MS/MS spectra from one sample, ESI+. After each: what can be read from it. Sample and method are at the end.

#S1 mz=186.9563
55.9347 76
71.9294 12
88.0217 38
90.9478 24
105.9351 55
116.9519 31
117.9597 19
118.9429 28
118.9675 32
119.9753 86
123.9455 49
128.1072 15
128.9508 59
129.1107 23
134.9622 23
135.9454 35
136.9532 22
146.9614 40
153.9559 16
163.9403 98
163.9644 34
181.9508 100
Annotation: Likely inorganic or metal-containing ion. Observed at 118 s.

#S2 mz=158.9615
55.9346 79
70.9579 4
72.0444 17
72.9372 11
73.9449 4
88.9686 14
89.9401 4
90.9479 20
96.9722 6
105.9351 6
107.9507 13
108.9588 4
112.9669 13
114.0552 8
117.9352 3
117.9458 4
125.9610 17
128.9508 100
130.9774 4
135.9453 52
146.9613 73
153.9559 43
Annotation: Likely inorganic or metal-containing ion. Observed at 119 s.

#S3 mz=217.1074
55.0544 7 C4H7+
67.0542 1
70.0651 2
83.0492 12 C5H7O+
83.0856 2
85.0649 3
87.0442 2
89.0235 2
89.0599 20 C4H9O2+
99.0444 1
101.0601 15 C5H9O2+
111.0443 61 C6H7O2+
111.0803 1
113.0598 2
127.0750 3
129.0547 18 C6H9O3+
147.0650 1
155.0703 91 C8H11O3+
173.0808 96 C8H13O4+
199.0961 13 C10H15O4+
199.1150 4
217.1072 100 C10H17O5+ (precursor)
Annotation: Tentatively Lactone G (AA-DEG), O=C1CCCCC(=O)OCCOCCO1 or a related isomer (C10H16O5, [M+H]+). Observed at 121 s.
Possible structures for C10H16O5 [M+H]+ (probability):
  0.31 Lactone G (AA-DEG), O=C1CCCCC(=O)OCCOCCO1
  0.69 something else

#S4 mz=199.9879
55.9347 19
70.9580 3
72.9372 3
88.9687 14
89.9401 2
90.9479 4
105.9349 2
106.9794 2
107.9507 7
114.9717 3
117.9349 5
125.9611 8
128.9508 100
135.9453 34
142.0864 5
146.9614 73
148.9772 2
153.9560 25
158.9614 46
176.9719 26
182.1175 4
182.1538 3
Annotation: Likely inorganic or metal-containing ion. Observed at 122 s.

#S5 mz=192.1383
58.0653 14 C3H8N+
59.0494 1
71.0492 1
74.0601 1
75.0441 1
83.0492 1
85.0285 4
85.0649 1
98.0968 2 C6H12N+
99.0443 6
101.0601 1
105.0702 9 C8H9+
111.0443 1
113.0600 1
116.1072 1
133.0648 50 C9H9O+
143.0704 1
156.1383 2
174.1488 8
175.0965 1
192.1383 100 C12H18NO+ (precursor)
Annotation: Ion C12H18NO+, likely [M+H]+ of C12H17NO; structure open. Observed at 123 s.
Possible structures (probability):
  0.18 (4-acetylphenyl)methyl-trimethylazanium, CC(=O)c1ccc(C[N+](C)(C)C)cc1 as [M]+
  0.03 6-MAPDB, CNC(C)Cc1ccc2c(c1)OCC2 as [M+H]+
  0.79 something else

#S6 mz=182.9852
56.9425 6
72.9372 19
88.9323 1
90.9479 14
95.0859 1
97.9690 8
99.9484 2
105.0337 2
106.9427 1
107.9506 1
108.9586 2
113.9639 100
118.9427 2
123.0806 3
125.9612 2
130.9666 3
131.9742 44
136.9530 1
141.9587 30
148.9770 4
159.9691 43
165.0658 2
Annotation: Likely inorganic or metal-containing ion. Observed at 124 s.

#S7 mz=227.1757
84.0810 1
86.0602 5 C4H8NO+
100.0760 61 C5H10NO+
155.1181 1
169.1335 100 C9H17N2O+
181.1337 2
209.1287 3
227.1753 35 C12H23N2O2+ (precursor)
Annotation: Ion C12H23N2O2+, likely [M+H]+ of C12H22N2O2; structure open. Observed at 124 s.

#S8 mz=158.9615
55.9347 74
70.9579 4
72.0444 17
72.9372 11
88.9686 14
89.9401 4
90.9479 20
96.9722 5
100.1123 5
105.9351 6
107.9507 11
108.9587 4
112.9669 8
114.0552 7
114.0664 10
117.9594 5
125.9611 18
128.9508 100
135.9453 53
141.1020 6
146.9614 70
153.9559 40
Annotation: Likely inorganic or metal-containing ion. Observed at 125 s.

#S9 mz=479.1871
84.0445 8 C4H6NO+
96.0446 3
97.0285 1
98.0602 4 C5H8NO+
109.0286 2
126.0550 42 C6H8NO2+
127.0392 1
136.0618 1
138.0548 100 C7H8NO2+
144.0656 18 C6H10NO3+
168.0655 34 C8H10NO3+
186.0760 33 C8H12NO4+
204.0867 63 C8H14NO5+
222.0972 4
276.1083 4 C11H18NO7+
Annotation: Likely (NAG)(NAM)-None, CC(=O)NC1C(OC2C(CO)OC(O)C(NC(C)=O)C2OC(C)C(=O)O)OC(CO)C(O)C1O or a close isomer (C19H32N2O13, [M+H-H2O]+). Observed at 128 s.
Possible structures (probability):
  0.48 (NAG)(NAM)-None, CC(=O)NC1C(OC2C(CO)OC(O)C(NC(C)=O)C2OC(C)C(=O)O)OC(CO)C(O)C1O as [M+H-H2O]+
  0.07 (NAG)(anNAM)-None, CC(=O)NC1C(OC2C3COC(O3)C(NC(C)=O)C2OC(C)C(=O)O)OC(CO)C(O)C1O as [M+H]+
  0.07 beta-MurNAc-(1->4)-GlcpNAc, CC(=O)NC1C(O)OC(CO)C(OC2OC(CO)C(O)C(OC(C)C(=O)O)C2NC(C)=O)C1O as [M+H-H2O]+
  0.03 CC(=O)NC1C(OC(=O)C(C)OC2C(O)C(CO)OC(O)C2NC(C)=O)OC(CO)C(O)C1O as [M+H-H2O]+
  0.35 something else

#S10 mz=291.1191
84.0445 16 C4H6NO+
102.0553 33 C4H8NO2+
116.0708 62 C5H10NO2+
130.0499 26 C5H8NO3+
144.0656 24 C6H10NO3+
148.0604 100 C5H10NO4+
219.0976 2
291.1188 2 C11H19N2O7+ (precursor)
Annotation: Tentatively CC(O)C(=O)NC(C)C(=O)NC(CCC(=O)O)C(=O)O or a related isomer (C11H18N2O7, [M+H]+). Likely class: Carboxylic acids and derivatives. Observed at 138 s.
Possible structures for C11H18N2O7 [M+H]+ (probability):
  0.69 CC(O)C(=O)NC(C)C(=O)NC(CCC(=O)O)C(=O)O
  0.31 something else

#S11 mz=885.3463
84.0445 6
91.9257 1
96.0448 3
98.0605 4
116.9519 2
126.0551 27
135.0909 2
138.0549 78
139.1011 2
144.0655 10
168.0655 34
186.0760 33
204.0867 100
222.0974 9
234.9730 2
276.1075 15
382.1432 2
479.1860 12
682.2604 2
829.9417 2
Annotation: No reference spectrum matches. Formula: undetermined. Fragments with one fitting formula: 168.0655 C8H10NO3+, 144.0655 C6H10NO3+, 138.0549 C7H8NO2+, 126.0551 C6H8NO2+, 84.0445 C4H6NO+. Observed at 144 s.

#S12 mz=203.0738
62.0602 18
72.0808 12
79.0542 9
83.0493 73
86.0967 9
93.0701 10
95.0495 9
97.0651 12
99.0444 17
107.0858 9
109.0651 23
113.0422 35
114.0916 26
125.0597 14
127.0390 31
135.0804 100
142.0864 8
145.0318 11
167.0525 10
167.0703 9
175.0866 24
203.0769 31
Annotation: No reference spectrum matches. Formula: undetermined. Fragments with one fitting formula: 142.0864 C7H12NO2+, 127.0390 C6H7O3+, 125.0597 C7H9O2+, 109.0651 C7H9O+, 107.0858 C8H11+, 99.0444 C5H7O2+, 97.0651 C6H9O+, 95.0495 C6H7O+, 93.0701 C7H9+, 83.0493 C5H7O+, 79.0542 C6H7+. Observed at 159 s.

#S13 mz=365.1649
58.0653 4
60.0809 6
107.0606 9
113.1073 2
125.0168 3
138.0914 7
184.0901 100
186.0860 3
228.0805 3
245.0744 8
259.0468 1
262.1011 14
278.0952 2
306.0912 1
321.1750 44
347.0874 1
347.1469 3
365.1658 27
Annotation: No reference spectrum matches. Ranked ion formulas (unconfirmed): C17H25N4O3S+ (88% of fragment height). Top candidate: [M+H]+ of C17H24N4O3S. If C17H25N4O3S+: fragments: 321.1750 C16H25N4OS+, 262.1011 C13H16N3OS+, 245.0744 C13H13N2OS+, 184.0901 C8H14N3S+, 138.0914 C8H12NO+, 107.0606 C6H7N2+, 60.0809 C3H10N+. Precursor loses CO2 to 321.1750. Observed at 160 s.

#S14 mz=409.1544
58.0655 3
60.0810 14 C3H10N+
94.0652 2
125.0170 6 C5H5N2S+
127.0325 5 C5H7N2S+
136.0756 16 C8H10NO+
152.0708 6 C8H10NO2+
164.0705 3
184.0426 4
184.0900 10 C8H14N3S+
206.0744 2
218.0748 24 C11H12N3S+
245.1164 2
246.0693 2
260.0854 21 C13H14N3OS+
277.1304 2
278.0959 22 C13H16N3O2S+
288.0798 3
306.0911 14 C14H16N3O3S+
337.1713 2
365.1643 100 C17H25N4O3S+
409.1537 38 C18H25N4O5S+ (precursor)
Annotation: Best ion formula, uncertain: C18H25N4O5S+. Observed at 163 s.

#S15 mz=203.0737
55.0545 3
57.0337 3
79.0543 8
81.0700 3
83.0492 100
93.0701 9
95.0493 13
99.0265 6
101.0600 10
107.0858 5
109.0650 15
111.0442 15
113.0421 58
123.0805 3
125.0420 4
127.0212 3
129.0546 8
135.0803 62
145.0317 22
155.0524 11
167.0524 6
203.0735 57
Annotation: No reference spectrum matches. Ranked ion formulas (unconfirmed): C9H15O3S+ (100% of fragment height). If C9H15O3S+: peaks explained: 167.0524 C9H11OS+, 155.0524 C8H11OS+, 145.0317 C6H9O2S+, 135.0803 C9H11O+, 129.0546 C6H9O3+, 125.0420 C7H9S+, 113.0421 C6H9S+, 111.0442 C6H7O2+, 109.0650 C7H9O+, 107.0858 C8H11+, 101.0600 C5H9O2+, 99.0265 C5H7S+, 95.0493 C6H7O+, 93.0701 C7H9+, 83.0492 C5H7O+, 79.0543 C6H7+. Observed at 168 s.

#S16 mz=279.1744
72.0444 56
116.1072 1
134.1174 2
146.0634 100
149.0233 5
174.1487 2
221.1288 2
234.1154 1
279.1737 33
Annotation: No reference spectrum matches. Ranked ion formulas (unconfirmed): C12H27N2O3S+ (94% of fragment height). Top candidate: [M+H]+ of C12H26N2O3S. If C12H27N2O3S+: fragments: 146.0634 C6H12NOS+, 72.0444 C3H6NO+. Observed at 171 s.

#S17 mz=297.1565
87.0442 7 C4H7O2+
89.0598 11 C4H9O2+
103.0392 8 C4H7O3+
111.0919 11 C6H11N2+
123.0919 3
133.0858 7 C6H13O3+
137.1070 11 C8H13N2+
138.1151 18
151.0961 3
163.0963 4 C7H15O4+
164.0930 5
165.0972 6
170.1047 3
178.1337 4 C10H16N3+
182.1048 69 C9H14N2O2+•
191.0916 3
206.1652 39 C12H20N3+
208.1446 3
223.1682 19 C12H21N3O+•
250.1550 38
267.1578 96
297.1564 100 C13H21N4O4+ (precursor)
Annotation: Best ion formula, uncertain: C13H21N4O4+. The call may need more than this one scan. Observed at 173 s.

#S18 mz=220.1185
85.0650 4 C5H9O+
93.0703 3
97.0650 7 C6H9O+
101.0601 28 C5H9O2+
115.0753 2
121.0648 5 C8H9O+
125.0597 6 C7H9O2+
133.0646 3
138.0912 100 C8H12NO+
139.0751 7 C8H11O2+
143.0708 2
144.1023 2
149.0601 3
157.0859 5 C8H13O3+
161.0597 4
161.0960 10
167.0704 7 C9H11O3+
167.1065 7
185.0807 33 C9H13O4+
185.1181 2
202.0497 6
203.0912 8 C9H15O5+
Annotation: Ion formula C9H18NO5+; adduct and structure open. This scan alone may not settle the call. Observed at 178 s.

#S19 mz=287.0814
81.0700 18 C6H9+
101.0601 70 C5H9O2+
103.0393 61 C4H7O3+
109.0651 52 C7H9O+
111.0443 39 C6H7O2+
121.1013 42 C9H13+
123.0806 28 C8H11O+
123.1168 16 C9H15+
125.0598 25 C7H9O2+
127.0754 100 C7H11O2+
139.1116 63 C9H15O+
157.1223 18 C9H17O2+
165.0910 41
167.1066 34
169.0859 76 C9H13O3+
177.0674 60 C7H14O3P+
183.1015 15
185.1171 40
187.1115 16
205.1223 14
251.1272 22
287.0792 20 C9H21O6P2+ (precursor)
Annotation: Ion C9H21O6P2+, likely [M+H]+ of C9H20O6P2; structure open. This scan alone may not settle the call. Observed at 199 s.
Possible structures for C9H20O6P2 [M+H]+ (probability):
  0.24 CCC1(COP(C)(=O)OC)COP(C)(=O)OC1
  0.10 CCC1(COP(C)(=O)CO)COP(C)(=O)OC1
  0.04 COP1(=O)OC(C)(P(=O)(OC)OC)CC1(C)C
  0.62 something else

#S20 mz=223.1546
73.0648 93 C4H9O+
89.0599 100 C4H9O2+
95.0494 2
107.0705 2
117.0912 80 C6H13O2+
119.0857 2
123.0804 3
126.0914 7
133.0859 31 C6H13O3+
135.1014 2
138.0913 2
159.1167 2
161.1172 3
163.0752 2
163.1117 5
165.0908 2
177.1131 3
179.1274 4 C8H19O4+
205.0869 3
205.1009 2
205.1218 4
223.1559 17 C10H23O5+ (precursor)
Annotation: Likely 3,6,9,12-Tetraoxatetradecan-1-ol, CCOCCOCCOCCOCCO (C10H22O5, [M+H]+). Likely class: Organooxygen compounds. Observed at 200 s.
Possible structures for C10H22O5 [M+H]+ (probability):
  0.79 3,6,9,12-Tetraoxatetradecan-1-ol, CCOCCOCCOCCOCCO
  0.21 something else

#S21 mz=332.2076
74.0965 71
83.0493 19 C5H7O+
95.0494 15 C6H7O+
97.0651 22 C6H9O+
101.0601 19 C5H9O2+
109.0651 17 C7H9O+
113.0599 22 C6H9O2+
123.0805 17 C8H11O+
125.0596 16 C7H9O2+
127.0752 26 C7H11O2+
137.0959 26 C9H13O+
149.0961 36 C10H13O+
165.0910 22 C10H13O2+
167.1068 28 C10H15O2+
169.0858 36 C9H13O3+
183.1016 16 C10H15O3+
185.1172 27 C10H17O3+
251.1276 15 C14H19O4+
269.1380 19 C14H21O5+
279.1238 19
297.1345 28
332.2084 100 C16H30NO6+ (precursor)
Annotation: Ion formula C16H30NO6+; adduct and structure open. This scan alone may not settle the call. Observed at 200 s.

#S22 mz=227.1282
97.0651 9 C6H9O+
100.1124 100
107.0859 7 C8H11+
109.0651 22 C7H9O+
111.0444 9 C6H7O2+
113.0600 7 C6H9O2+
121.1013 28 C9H13+
123.0805 52 C8H11O+
135.0804 12 C9H11O+
139.0753 10 C8H11O2+
145.1013 9 C11H13+
149.0962 20 C10H13O+
163.0754 15 C10H11O2+
163.1117 13 C11H15O+
167.0702 8 C9H11O3+
169.0858 43 C9H13O3+
173.0959 13 C12H13O+
181.0858 17 C10H13O3+
191.1064 19 C12H15O2+
209.1169 13 C12H17O3+
209.1652 27
227.1270 8 C12H19O4+ (precursor)
Annotation: Ion C12H19O4+, likely [M+H]+ of C12H18O4; structure open. Observed at 204 s.

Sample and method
Study organism: Cyanobacteria
Instrument: Q Exactive
Study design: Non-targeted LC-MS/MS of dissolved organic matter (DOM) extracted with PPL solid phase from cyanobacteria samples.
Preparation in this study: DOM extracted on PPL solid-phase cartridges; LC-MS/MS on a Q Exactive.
Extract: PPL solid phase extraction
Material: dissolved organic matter PPL extract
Data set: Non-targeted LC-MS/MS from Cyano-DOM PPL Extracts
